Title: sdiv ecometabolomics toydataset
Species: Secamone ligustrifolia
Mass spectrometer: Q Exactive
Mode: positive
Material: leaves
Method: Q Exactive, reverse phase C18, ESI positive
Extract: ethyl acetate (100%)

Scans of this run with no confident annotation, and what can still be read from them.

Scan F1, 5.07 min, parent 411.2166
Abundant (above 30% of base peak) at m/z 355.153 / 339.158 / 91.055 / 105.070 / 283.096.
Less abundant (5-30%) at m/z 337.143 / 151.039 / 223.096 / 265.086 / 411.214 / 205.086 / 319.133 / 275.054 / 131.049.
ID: The ion is C25H31O5+. This scan alone may not settle the call.

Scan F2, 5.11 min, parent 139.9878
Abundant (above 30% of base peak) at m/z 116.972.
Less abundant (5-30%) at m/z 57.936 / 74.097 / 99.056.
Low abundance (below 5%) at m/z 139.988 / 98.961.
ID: Reads as inorganic or metal-containing ion. This scan alone may not settle the call. Confidence 0.78.

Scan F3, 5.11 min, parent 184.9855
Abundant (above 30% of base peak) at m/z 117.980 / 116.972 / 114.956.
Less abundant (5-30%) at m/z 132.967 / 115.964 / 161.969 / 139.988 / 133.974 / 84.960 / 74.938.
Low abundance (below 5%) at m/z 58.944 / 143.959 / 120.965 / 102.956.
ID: Reads as inorganic or metal-containing ion. Confidence 0.80.

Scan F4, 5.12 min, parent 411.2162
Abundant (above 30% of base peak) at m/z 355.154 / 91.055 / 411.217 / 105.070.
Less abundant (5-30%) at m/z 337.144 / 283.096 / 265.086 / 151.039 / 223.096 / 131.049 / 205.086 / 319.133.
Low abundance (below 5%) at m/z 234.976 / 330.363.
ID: Ion C25H31O5+, likely [M+H]+ of C25H30O5; structure open. Class: Linear 1,3-diarylpropanoids. Confidence 0.86.
Assigned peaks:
411.217 = C25H31O5+ precursor
337.144 = C21H21O4+
265.086 = C17H13O3+
205.086 = C12H13O3+
151.039 = C8H7O3+
131.049 = C9H7O+
105.070 = C8H9+
91.055 = C7H7+

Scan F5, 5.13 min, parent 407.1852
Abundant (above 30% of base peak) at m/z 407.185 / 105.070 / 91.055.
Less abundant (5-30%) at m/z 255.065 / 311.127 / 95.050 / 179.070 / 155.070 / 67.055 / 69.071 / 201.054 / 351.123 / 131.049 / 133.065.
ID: Ion formula probably C25H27O5+. Confidence 0.84.
Assigned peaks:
407.185 = C25H27O5+ precursor
351.123 = C21H19O5+
179.070 = C10H11O3+
155.070 = C8H11O3+
133.065 = C9H9O+
131.049 = C9H7O+
105.070 = C8H9+
95.050 = C6H7O+
91.055 = C7H7+
69.071 = C5H9+
67.055 = C5H7+

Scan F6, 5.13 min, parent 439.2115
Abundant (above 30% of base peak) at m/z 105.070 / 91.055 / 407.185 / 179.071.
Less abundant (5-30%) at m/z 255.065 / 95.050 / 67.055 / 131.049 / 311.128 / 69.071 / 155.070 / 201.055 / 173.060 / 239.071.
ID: Ion C26H31O6+, likely [M+H]+ of C26H30O6; structure open. Confidence 0.84.
Assigned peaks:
407.185 = C25H27O5+
239.071 = C15H11O3+
201.055 = C12H9O3+
179.071 = C10H11O3+
173.060 = C11H9O2+
155.070 = C8H11O3+
131.049 = C9H7O+
105.070 = C8H9+
95.050 = C6H7O+
91.055 = C7H7+
69.071 = C5H9+
67.055 = C5H7+

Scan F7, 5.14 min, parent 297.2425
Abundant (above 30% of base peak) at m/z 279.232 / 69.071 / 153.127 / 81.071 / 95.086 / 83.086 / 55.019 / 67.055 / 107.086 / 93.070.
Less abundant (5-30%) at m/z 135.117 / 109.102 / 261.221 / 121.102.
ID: Probably FA 18:2;O, C18H32O3, as [M+H]+. Confidence 0.89.
Assigned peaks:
279.232 = C18H31O2+
153.127 = C10H17O+
135.117 = C10H15+
121.102 = C9H13+
109.102 = C8H13+
107.086 = C8H11+
95.086 = C7H11+
93.070 = C7H9+
83.086 = C6H11+
81.071 = C6H9+
69.071 = C5H9+
67.055 = C5H7+
55.019 = C3H3O+

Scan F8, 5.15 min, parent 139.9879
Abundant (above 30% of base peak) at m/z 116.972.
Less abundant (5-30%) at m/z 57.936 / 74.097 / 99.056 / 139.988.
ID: Reads as inorganic or metal-containing ion. This scan alone may not settle the call. Confidence 0.78.

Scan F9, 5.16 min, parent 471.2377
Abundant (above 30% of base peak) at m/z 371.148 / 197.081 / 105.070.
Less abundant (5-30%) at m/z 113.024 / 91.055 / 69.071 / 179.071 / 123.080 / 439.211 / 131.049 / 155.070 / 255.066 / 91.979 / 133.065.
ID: Ion C27H35O7+, likely [M+H]+ of C27H34O7; structure open. Confidence 0.95.
Assigned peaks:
255.066 = C15H11O4+
197.081 = C10H13O4+
179.071 = C10H11O3+
133.065 = C9H9O+
131.049 = C9H7O+
123.080 = C8H11O+
113.024 = C5H5O3+
105.070 = C8H9+
91.055 = C7H7+
69.071 = C5H9+

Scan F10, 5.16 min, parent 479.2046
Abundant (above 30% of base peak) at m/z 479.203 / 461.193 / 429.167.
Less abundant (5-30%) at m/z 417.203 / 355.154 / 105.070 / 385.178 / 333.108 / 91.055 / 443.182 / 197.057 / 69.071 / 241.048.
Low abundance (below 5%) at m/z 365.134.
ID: Ion formula probably C26H32NaO7+. This ion alone may not settle the call. Confidence 0.83.
Assigned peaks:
479.203 = C26H32NaO7+ precursor
385.178 = C24H26NaO3+
355.154 = C19H24NaO5+
241.048 = C12H10NaO4+
197.057 = C11H10NaO2+
105.070 = C8H9+
91.055 = C7H7+
69.071 = C5H9+

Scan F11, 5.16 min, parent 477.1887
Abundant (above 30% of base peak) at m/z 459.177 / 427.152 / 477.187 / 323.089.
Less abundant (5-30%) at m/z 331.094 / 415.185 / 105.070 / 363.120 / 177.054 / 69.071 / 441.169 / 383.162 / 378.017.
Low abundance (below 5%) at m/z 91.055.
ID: Low-mass fragments fit 105.070 C8H9+, 69.071 C5H9+.

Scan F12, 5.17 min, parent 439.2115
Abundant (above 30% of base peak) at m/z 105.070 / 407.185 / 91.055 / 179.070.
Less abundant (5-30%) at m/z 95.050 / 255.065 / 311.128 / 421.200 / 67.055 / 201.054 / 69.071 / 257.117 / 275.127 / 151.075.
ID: Ion C26H31O6+, likely [M+H]+ of C26H30O6; structure open. Confidence 0.85.
Assigned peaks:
255.065 = C15H11O4+
179.070 = C10H11O3+
151.075 = C9H11O2+
105.070 = C8H9+
95.050 = C6H7O+
91.055 = C7H7+
69.071 = C5H9+
67.055 = C5H7+

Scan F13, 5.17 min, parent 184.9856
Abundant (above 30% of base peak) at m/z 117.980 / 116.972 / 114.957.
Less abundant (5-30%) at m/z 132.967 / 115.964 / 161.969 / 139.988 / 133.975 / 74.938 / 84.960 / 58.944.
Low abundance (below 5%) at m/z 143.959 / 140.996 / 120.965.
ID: Reads as inorganic or metal-containing ion. Confidence 0.80.

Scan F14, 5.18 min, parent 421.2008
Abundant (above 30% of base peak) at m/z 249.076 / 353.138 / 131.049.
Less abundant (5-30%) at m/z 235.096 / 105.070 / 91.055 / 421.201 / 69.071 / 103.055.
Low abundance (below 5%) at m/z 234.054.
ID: Ion C26H29O5+, likely [M+H]+ of C26H28O5; structure open.

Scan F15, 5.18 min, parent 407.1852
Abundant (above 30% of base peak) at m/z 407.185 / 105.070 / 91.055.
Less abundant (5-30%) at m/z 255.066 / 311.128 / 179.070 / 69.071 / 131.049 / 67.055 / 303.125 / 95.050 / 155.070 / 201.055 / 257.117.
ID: Ion formula probably C25H27O5+. Confidence 0.84.
Assigned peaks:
407.185 = C25H27O5+ precursor
311.128 = C19H19O4+
303.125 = C17H19O5+
255.066 = C15H11O4+
201.055 = C12H9O3+
155.070 = C8H11O3+
131.049 = C9H7O+
105.070 = C8H9+
95.050 = C6H7O+
91.055 = C7H7+
69.071 = C5H9+
67.055 = C5H7+

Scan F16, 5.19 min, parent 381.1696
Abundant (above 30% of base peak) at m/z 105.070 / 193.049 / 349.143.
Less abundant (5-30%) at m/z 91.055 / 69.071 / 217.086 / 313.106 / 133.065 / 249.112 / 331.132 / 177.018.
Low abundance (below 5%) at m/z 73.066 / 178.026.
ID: Ion C23H25O5+, likely [M+H]+ of C23H24O5; structure open. Confidence 0.77.
Assigned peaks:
249.112 = C14H17O4+
217.086 = C13H13O3+
193.049 = C10H9O4+
133.065 = C9H9O+
105.070 = C8H9+
91.055 = C7H7+
73.066 = C4H9O+
69.071 = C5H9+

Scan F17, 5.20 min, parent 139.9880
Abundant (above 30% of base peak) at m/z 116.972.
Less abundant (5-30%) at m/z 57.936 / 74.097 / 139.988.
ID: Reads as inorganic or metal-containing ion. This scan alone may not settle the call. Confidence 0.78.

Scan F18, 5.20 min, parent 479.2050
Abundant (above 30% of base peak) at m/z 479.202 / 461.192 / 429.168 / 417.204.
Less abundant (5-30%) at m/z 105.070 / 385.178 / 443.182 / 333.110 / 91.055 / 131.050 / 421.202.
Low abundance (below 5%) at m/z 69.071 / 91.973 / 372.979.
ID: Low-mass fragments fit 105.070 C8H9+, 91.055 C7H7+, 69.071 C5H9+.

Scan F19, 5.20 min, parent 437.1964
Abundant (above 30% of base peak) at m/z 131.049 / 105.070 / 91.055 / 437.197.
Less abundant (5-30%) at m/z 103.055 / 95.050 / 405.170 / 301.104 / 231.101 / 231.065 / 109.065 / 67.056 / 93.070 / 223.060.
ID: Ion formula probably C26H29O6+. Confidence 0.55.
Assigned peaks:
437.197 = C26H29O6+ precursor
405.170 = C25H25O5+
223.060 = C11H11O5+
131.049 = C9H7O+
109.065 = C7H9O+
105.070 = C8H9+
103.055 = C8H7+
95.050 = C6H7O+
93.070 = C7H9+
91.055 = C7H7+

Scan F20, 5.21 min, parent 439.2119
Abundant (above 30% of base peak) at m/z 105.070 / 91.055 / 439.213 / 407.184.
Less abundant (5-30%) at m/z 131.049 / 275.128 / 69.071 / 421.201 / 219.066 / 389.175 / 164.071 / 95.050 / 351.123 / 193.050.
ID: Ion C26H31O6+, likely [M+H]+ of C26H30O6; structure open. Confidence 0.83.
Assigned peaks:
439.213 = C26H31O6+ precursor
421.201 = C26H29O5+
389.175 = C25H25O4+
351.123 = C21H19O5+
275.128 = C16H19O4+
219.066 = C12H11O4+
193.050 = C10H9O4+
131.049 = C9H7O+
105.070 = C8H9+
95.050 = C6H7O+
91.055 = C7H7+
69.071 = C5H9+

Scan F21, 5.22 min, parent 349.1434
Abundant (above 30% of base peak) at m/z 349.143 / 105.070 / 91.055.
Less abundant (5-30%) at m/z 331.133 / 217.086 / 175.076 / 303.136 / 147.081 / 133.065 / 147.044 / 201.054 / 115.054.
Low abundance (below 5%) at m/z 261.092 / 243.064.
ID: Ion C22H21O4+, likely [M+H]+ of C22H20O4; structure open. Confidence 0.87.
Assigned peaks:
349.143 = C22H21O4+ precursor
261.092 = C18H13O2+
217.086 = C13H13O3+
175.076 = C11H11O2+
147.081 = C10H11O+
147.044 = C9H7O2+
133.065 = C9H9O+
115.054 = C9H7+
105.070 = C8H9+
91.055 = C7H7+

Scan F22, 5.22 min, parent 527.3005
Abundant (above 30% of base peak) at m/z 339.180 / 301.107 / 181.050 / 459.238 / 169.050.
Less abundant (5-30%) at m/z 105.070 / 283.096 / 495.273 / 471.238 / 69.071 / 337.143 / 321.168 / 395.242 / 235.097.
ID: Ion C31H43O7+, likely [M+H]+ of C31H42O7; structure open. Confidence 0.86.
Assigned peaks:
471.238 = C27H35O7+
339.180 = C18H27O6+
235.097 = C13H15O4+
181.050 = C9H9O4+
169.050 = C8H9O4+
105.070 = C8H9+
69.071 = C5H9+

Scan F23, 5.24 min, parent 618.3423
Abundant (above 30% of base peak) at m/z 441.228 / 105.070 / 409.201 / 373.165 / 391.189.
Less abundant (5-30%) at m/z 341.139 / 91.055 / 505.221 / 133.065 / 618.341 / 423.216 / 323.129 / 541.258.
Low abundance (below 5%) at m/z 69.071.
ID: Low-mass fragments fit 105.070 C8H9+, 91.055 C7H7+. Possible markers: 91.055 (benzyl or tropylium). Formula candidates: C30H53NO10P+, score 0.12.

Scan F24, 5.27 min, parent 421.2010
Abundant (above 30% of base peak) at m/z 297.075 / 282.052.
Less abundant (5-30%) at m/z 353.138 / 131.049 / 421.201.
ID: The ion is C26H29O5+. This scan alone may not settle the call.

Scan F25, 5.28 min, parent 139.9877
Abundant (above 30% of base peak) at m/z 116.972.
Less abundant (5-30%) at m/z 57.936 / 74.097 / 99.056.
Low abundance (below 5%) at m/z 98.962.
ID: Reads as inorganic or metal-containing ion. This scan alone may not settle the call. Confidence 0.78.

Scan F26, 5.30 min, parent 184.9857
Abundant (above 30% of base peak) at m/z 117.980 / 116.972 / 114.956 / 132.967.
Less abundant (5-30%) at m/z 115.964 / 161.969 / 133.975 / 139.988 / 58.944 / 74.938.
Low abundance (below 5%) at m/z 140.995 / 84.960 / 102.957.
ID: Reads as inorganic or metal-containing ion. Confidence 0.80.

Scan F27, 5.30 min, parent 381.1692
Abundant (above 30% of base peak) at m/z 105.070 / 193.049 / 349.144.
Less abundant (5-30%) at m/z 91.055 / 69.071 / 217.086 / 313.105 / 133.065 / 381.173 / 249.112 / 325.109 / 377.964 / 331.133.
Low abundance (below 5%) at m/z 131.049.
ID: Ion C23H25O5+, likely [M+H]+ of C23H24O5; structure open. Confidence 0.77.
Assigned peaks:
381.173 = C23H25O5+ precursor
349.144 = C22H21O4+
325.109 = C19H17O5+
193.049 = C10H9O4+
133.065 = C9H9O+
131.049 = C9H7O+
105.070 = C8H9+
91.055 = C7H7+
69.071 = C5H9+

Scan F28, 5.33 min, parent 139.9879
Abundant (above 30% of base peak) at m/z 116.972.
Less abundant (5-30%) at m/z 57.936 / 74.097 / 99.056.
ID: Reads as inorganic or metal-containing ion. This scan alone may not settle the call. Confidence 0.78.

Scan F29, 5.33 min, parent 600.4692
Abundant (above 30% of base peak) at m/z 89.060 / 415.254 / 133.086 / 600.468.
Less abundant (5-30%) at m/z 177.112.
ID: Likely Polidocanol, CCCCCCCCCCCCOCCOCCOCCOCCOCCOCCOCCOCCOCCO or a close isomer (C30H62O10, [M+NH4]+). Confidence 0.84.
Assigned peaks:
600.468 = C30H66NO10+ precursor
177.112 = C8H17O4+
133.086 = C6H13O3+
89.060 = C4H9O2+
Ranked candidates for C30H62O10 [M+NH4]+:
0.84 Polidocanol, CCCCCCCCCCCCOCCOCCOCCOCCOCCOCCOCCOCCOCCO
0.16 other
